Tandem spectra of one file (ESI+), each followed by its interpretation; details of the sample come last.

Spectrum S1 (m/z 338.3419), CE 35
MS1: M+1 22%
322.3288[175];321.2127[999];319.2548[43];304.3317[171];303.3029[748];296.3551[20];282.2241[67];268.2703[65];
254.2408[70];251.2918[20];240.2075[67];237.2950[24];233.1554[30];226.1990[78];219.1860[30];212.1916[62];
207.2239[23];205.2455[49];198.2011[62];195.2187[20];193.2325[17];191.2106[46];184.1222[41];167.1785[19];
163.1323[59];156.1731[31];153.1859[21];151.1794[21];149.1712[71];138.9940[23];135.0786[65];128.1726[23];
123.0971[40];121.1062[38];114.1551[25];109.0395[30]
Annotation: Tentative composition C22H44NO+. A better scan would help confirm this. Much of the strong signal is not assigned to this ion. Elutes at 52.6 min.

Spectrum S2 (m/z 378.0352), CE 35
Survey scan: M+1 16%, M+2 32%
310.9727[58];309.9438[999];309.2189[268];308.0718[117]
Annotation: Likely inorganic or metal-containing ion. A better scan would help confirm this. (p = 0.78). Elutes at 52.6 min.

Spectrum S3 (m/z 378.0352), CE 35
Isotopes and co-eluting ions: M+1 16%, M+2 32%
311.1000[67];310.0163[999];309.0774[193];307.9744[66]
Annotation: Likely inorganic or metal-containing ion. A better scan would help confirm this. (p = 0.78). Elutes at 52.7 min.

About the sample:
Listed for the study as a whole: Jatropha curcas, blank sample
Mass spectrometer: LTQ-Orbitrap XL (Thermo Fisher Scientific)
Run details: tissue: fruit; organism: Jatropha curcas; dev stage: stage 3
Dataset: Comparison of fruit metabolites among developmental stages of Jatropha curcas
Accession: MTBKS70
